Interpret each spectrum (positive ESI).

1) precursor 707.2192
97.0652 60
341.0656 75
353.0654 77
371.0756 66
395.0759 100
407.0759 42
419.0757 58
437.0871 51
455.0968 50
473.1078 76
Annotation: C33H39O17+; most likely C33H38O17 as [M+H]+. No structure assigned. This scan alone may not settle the call. (p = 0.80). tR 5.0 min.
Assigned peaks: 97.0652: C6H9O+ | 341.0656: C18H13O7+ | 353.0654: C19H13O7+ | 371.0756: C19H15O8+ | 395.0759: C21H15O8+ | 407.0759: C22H15O8+ | 437.0871: C23H17O9+ | 455.0968: C23H19O10+ | 473.1078: C23H21O11+

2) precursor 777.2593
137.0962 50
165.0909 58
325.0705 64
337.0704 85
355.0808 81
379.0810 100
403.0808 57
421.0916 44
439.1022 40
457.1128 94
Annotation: C37H45O18+; most likely C37H44O18 as [M+H]+. No structure assigned. This scan alone may not settle the call. (p = 0.76). tR 5.1 min.
Assigned peaks: 137.0962: C9H13O+ | 165.0909: C10H13O2+ | 325.0705: C18H13O6+ | 337.0704: C19H13O6+ | 355.0808: C19H15O7+ | 379.0810: C21H15O7+ | 403.0808: C23H15O7+ | 421.0916: C23H17O8+ | 439.1022: C23H19O9+ | 457.1128: C23H21O10+

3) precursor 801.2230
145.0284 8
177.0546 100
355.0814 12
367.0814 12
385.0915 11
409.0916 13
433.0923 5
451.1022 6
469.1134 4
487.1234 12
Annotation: Tentatively COc1cc(C=CC(=O)OC2C(c3c(O)c(C4OC(CO)C(O)C(O)C4O)c(O)c4c(=O)cc(-c5ccc(O)c(OC)c5)oc34)OC(CO)C(O)C2O)ccc1O or a related isomer (C38H40O19, [M+H]+). Likely class: Flavonoids. (p = 0.52). tR 4.9 min.
Assigned peaks: 145.0284: C9H5O2+ | 177.0546: C10H9O3+ | 355.0814: C19H15O7+ | 367.0814: C20H15O7+ | 385.0915: C20H17O8+ | 409.0916: C22H17O8+ | 433.0923: C24H17O8+ | 451.1022: C24H19O9+ | 469.1134: C24H21O10+ | 487.1234: C24H23O11+
Candidates for C38H40O19 [M+H]+, with the chance of each: COc1cc(C=CC(=O)OC2C(c3c(O)c(C4OC(CO)C(O)C(O)C4O)c(O)c4c(=O)cc(-c5ccc(O)c(OC)c5)oc34)OC(CO)C(O)C2O)ccc1O (0.18) | COc1cc(C=CC(=O)OC2C(c3c(O)c(C4OC(CO)C(O)C(O)C4O)c4oc(-c5ccc(O)c(OC)c5)cc(=O)c4c3O)OC(CO)C(O)C2O)ccc1O (0.14) | something else (0.68)

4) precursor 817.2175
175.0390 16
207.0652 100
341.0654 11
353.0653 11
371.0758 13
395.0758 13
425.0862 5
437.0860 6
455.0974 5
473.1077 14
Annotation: Tentatively COc1cc(C=CC(=O)OC2C(c3c(O)c(C4OC(CO)C(O)C(O)C4O)c4oc(-c5ccc(O)c(O)c5)cc(=O)c4c3O)OC(CO)C(O)C2O)cc(OC)c1O or a related isomer (C38H40O20, [M+H]+). (p = 0.52). tR 4.6 min.
Assigned peaks: 175.0390: C10H7O3+ | 207.0652: C11H11O4+ | 341.0654: C18H13O7+ | 353.0653: C19H13O7+ | 371.0758: C19H15O8+ | 395.0758: C21H15O8+ | 425.0862: C22H17O9+ | 437.0860: C23H17O9+ | 455.0974: C23H19O10+ | 473.1077: C23H21O11+
Candidates for C38H40O20 [M+H]+, with the chance of each: COc1cc(C=CC(=O)OC2C(c3c(O)c(C4OC(CO)C(O)C(O)C4O)c4oc(-c5ccc(O)c(O)c5)cc(=O)c4c3O)OC(CO)C(O)C2O)cc(OC)c1O (0.35) | COc1cc(C=CC(=O)OC2C(c3c(O)c(C4OC(CO)C(O)C(O)C4O)c(O)c4c(=O)cc(-c5ccc(O)c(O)c5)oc34)OC(CO)C(O)C2O)cc(OC)c1O (0.23) | something else (0.42)

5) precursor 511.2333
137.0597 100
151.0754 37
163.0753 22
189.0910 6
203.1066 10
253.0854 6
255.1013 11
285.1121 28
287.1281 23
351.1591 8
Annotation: Tentative composition C29H35O8+. (p = 0.69). tR 4.8 min.
Assigned peaks: 137.0597: C8H9O2+ | 151.0754: C9H11O2+ | 163.0753: C10H11O2+ | 189.0910: C12H13O2+ | 203.1066: C13H15O2+ | 253.0854: C16H13O3+ | 255.1013: C16H15O3+ | 285.1121: C17H17O4+ | 287.1281: C17H19O4+ | 351.1591: C22H23O4+ loss of C7H12O4

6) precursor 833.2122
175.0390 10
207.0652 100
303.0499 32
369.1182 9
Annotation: Tentatively Quercetin 3-(6'''-sinapylglucosyl)(1->2)-galactoside, COc1cc(C=CC(=O)OCC2OC(OC3C(Oc4c(-c5ccc(O)c(O)c5)oc5cc(O)cc(O)c5c4=O)OC(CO)C(O)C3O)C(O)C(O)C2O)cc(OC)c1O or a related isomer (C38H40O21, [M+H]+). Likely class: Flavonoids. (p = 0.53). tR 4.9 min.
Assigned peaks: 175.0390: C10H7O3+ | 207.0652: C11H11O4+ | 303.0499: C15H11O7+ | 369.1182: C17H21O9+
Candidates for C38H40O21 [M+H]+, with the chance of each: Quercetin 3-(6'''-sinapylglucosyl)(1->2)-galactoside, COc1cc(C=CC(=O)OCC2OC(OC3C(Oc4c(-c5ccc(O)c(O)c5)oc5cc(O)cc(O)c5c4=O)OC(CO)C(O)C3O)C(O)C(O)C2O)cc(OC)c1O (0.22) | COc1cc(C=CC(=O)OC2C(OC3C(Oc4c(-c5ccc(O)c(O)c5)oc5cc(O)cc(O)c5c4=O)OC(CO)C(O)C3O)OC(CO)C(O)C2O)cc(OC)c1O (in silico) (0.04) | COc1cc(C=CC(=O)OCC2OC(Oc3c(-c4ccc(O)c(O)c4)oc4cc(O)cc(O)c4c3=O)C(OC3OC(CO)C(O)C(O)C3O)C(O)C2O)cc(OC)c1O (in silico) (0.04) | something else (0.70)

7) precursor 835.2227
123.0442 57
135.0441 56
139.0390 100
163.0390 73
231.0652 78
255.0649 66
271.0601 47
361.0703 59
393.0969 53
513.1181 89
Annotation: Tentatively Oc1ccc(C2c3c(O)c(C4c5ccc(O)cc5OC(c5ccc(O)c(O)c5)C4O)c4c(c3OC(c3ccc(O)c(O)c3)C2O)CC(O)C(c2ccc(O)c(O)c2)O4)c(O)c1 or a related isomer (C45H38O16, [M+H]+). (p = 0.52). tR 4.8 min.
Assigned peaks: 123.0442: C7H7O2+ | 135.0441: C8H7O2+ | 139.0390: C7H7O3+ | 163.0390: C9H7O3+ | 231.0652: C13H11O4+ | 255.0649: C15H11O4+ | 271.0601: C15H11O5+ | 361.0703: C21H13O6+ | 393.0969: C22H17O7+ | 513.1181: C29H21O9+
Candidates for C45H38O16 [M+H]+, with the chance of each: Fisetinidol-(4beta->8)-catechin-(6->4beta)-ent-fisetinidol, Oc1ccc2c(c1)OC(c1ccc(O)c(O)c1)C(O)C2c1c(O)c2c(c(C3c4ccc(O)cc4OC(c4ccc(O)c(O)c4)C3O)c1O)OC(c1ccc(O)c(O)c1)C(O)C2 (0.07) | Oc1ccc(C2c3c(O)c(C4c5ccc(O)cc5OC(c5ccc(O)c(O)c5)C4O)c4c(c3OC(c3ccc(O)c(O)c3)C2O)CC(O)C(c2ccc(O)c(O)c2)O4)c(O)c1 (0.04) | something else (0.89)

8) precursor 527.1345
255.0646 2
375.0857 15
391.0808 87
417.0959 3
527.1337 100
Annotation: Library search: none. Formula: undetermined. tR 5.1 min.

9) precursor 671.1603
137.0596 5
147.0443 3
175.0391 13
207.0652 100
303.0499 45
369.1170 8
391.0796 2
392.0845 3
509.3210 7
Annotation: Tentatively COc1cc(C=CC(=O)OCC2OC(Oc3c(-c4ccc(O)c(O)c4)oc4cc(O)cc(O)c4c3=O)C(O)C(O)C2O)cc(OC)c1O or a related isomer (C32H30O16, [M+H]+). Likely class: Flavonoids. (p = 0.52). tR 5.1 min.
Assigned peaks: 137.0596: C8H9O2+ | 175.0391: C10H7O3+ | 207.0652: C11H11O4+ | 303.0499: C15H11O7+
Candidates for C32H30O16 [M+H]+, with the chance of each: COc1cc(C=CC(=O)OCC2OC(Oc3c(-c4ccc(O)c(O)c4)oc4cc(O)cc(O)c4c3=O)C(O)C(O)C2O)cc(OC)c1O (0.28) | COc1cc(C=CC(=O)OCC2OC(Oc3cc(O)c4c(=O)c(O)c(-c5ccc(O)c(O)c5)oc4c3)C(O)C(O)C2O)cc(OC)c1O (in silico) (0.07) | COc1cc(C=CC(=O)OCC2OC(Oc3cc4oc(-c5ccc(O)c(O)c5)cc(=O)c4c(O)c3O)C(O)C(O)C2O)cc(OC)c1O (in silico) (0.04) | something else (0.61)

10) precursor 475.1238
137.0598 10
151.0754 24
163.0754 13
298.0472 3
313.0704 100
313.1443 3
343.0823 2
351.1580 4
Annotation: C23H23O11+; most likely C23H22O11 as [M+H]+. No structure assigned. (p = 0.77). tR 5.1 min.
Assigned peaks: 137.0598: C8H9O2+ | 151.0754: C9H11O2+ | 163.0754: C10H11O2+ | 313.0704: C17H13O6+ loss of C6H10O5

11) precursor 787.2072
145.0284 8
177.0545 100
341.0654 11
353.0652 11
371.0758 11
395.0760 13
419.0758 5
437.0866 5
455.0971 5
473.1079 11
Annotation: Tentatively COc1cc(C=CC(=O)OC2C(c3c(O)c(C4OC(CO)C(O)C(O)C4O)c4oc(-c5ccc(O)c(O)c5)cc(=O)c4c3O)OC(CO)C(O)C2O)ccc1O or a related isomer (C37H38O19, [M+H]+). Likely class: Flavonoids. (p = 0.53). tR 4.6 min.
Assigned peaks: 145.0284: C9H5O2+ | 177.0545: C10H9O3+ | 341.0654: C18H13O7+ | 353.0652: C19H13O7+ | 371.0758: C19H15O8+ | 395.0760: C21H15O8+ | 419.0758: C23H15O8+ | 437.0866: C23H17O9+ | 455.0971: C23H19O10+ | 473.1079: C23H21O11+
Candidates for C37H38O19 [M+H]+, with the chance of each: COc1cc(C=CC(=O)OC2C(c3c(O)c(C4OC(CO)C(O)C(O)C4O)c(O)c4c(=O)cc(-c5ccc(O)c(O)c5)oc34)OC(CO)C(O)C2O)ccc1O (0.12) | COc1cc(C=CC(=O)OCC2OC(c3c(O)c(C4OC(CO)C(O)C(O)C4O)c4oc(-c5ccc(O)c(O)c5)cc(=O)c4c3O)C(O)C(O)C2O)ccc1O (in silico) (0.04) | COc1cc(C=CC(=O)OC2C(c3c(O)c(C4OC(CO)C(O)C(O)C4O)c4oc(-c5ccc(O)c(O)c5)cc(=O)c4c3O)OC(CO)C(O)C2O)ccc1O (0.03) | something else (0.81)

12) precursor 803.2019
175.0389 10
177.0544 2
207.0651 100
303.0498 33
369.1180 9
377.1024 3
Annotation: Tentative composition C37H39O20+. (p = 0.84). tR 5.1 min.
Assigned peaks: 175.0389: C10H7O3+ | 207.0651: C11H11O4+ | 303.0498: C15H11O7+ | 369.1180: C17H21O9+

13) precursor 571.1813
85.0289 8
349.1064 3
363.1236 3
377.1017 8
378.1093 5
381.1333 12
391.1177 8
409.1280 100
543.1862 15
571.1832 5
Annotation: Tentative composition C29H31O12+. This scan alone may not settle the call. (p = 0.82). tR 5.0 min.
Assigned peaks: 85.0289: C4H5O2+ | 377.1017: C22H17O6+ loss of C7H14O6 | 381.1333: C22H21O6+ loss of C7H10O6 | 391.1177: C23H19O6+ loss of C6H12O6 | 409.1280: C23H21O7+ loss of C6H10O5 | 543.1862: C28H31O11+ loss of CO | 571.1832: precursor
Candidates for C29H30O12 [M+H]+, with the chance of each: Apiumoside, CC(C)(OC1OC(COC(=O)C=Cc2ccc(O)cc2)C(O)C(O)C1O)C1Cc2cc3ccc(=O)oc3c(O)c2O1 (0.10) | something else (0.90)

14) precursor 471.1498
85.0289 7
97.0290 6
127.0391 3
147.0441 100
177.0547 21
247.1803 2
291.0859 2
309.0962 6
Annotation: Ion formula C21H27O12+; adduct and structure open. (p = 1.00). tR 5.0 min.
Assigned peaks: 85.0289: C4H5O2+ | 97.0290: C5H5O2+ | 147.0441: C9H7O2+ | 177.0547: C10H9O3+ | 309.0962: C15H17O7+ loss of C6H10O5
Candidates for C21H28O13 [M+H-H2O]+, with the chance of each: O=C(C=Cc1ccc(O)cc1)OCC1OC(O)C(OC2OC(CO)C(O)C(O)C2O)C(O)C1O (0.13) | O=C(C=Cc1ccc(O)cc1)OC1C(CO)OC(O)C(O)C1OC1OC(CO)C(O)C(O)C1O (0.07) | O=C(C=Cc1ccc(O)cc1)OC1C(CO)OC(CO)(OC2OC(CO)C(O)C(O)C2O)C1O (in silico) (0.05) | something else (0.75)

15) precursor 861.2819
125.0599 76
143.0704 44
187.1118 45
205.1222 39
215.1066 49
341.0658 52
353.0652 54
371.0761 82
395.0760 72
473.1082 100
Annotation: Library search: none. Formula: undetermined. By mass alone: 143.0704 C7H11O3+, 125.0599 C7H9O2+. tR 5.0 min.

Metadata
Source: Dalbergia ecastaphyllum
Instrument: Orbitrap Fusion
Run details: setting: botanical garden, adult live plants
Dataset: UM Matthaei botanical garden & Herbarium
